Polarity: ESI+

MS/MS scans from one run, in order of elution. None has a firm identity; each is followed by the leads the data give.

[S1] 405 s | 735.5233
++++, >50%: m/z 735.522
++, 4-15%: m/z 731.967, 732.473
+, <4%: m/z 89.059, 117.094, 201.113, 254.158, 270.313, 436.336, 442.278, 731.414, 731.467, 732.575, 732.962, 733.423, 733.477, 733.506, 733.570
Tentative composition C37H76NaO12+. Another ion of the same compound would help confirm this.

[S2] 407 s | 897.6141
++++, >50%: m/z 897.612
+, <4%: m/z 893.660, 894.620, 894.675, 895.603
Tentative composition C44H90NaO16+. Another ion of the same compound would help confirm this.

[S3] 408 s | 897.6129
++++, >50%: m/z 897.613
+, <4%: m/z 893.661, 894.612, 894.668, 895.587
Tentative composition C44H90NaO16+. Another ion of the same compound would help confirm this.
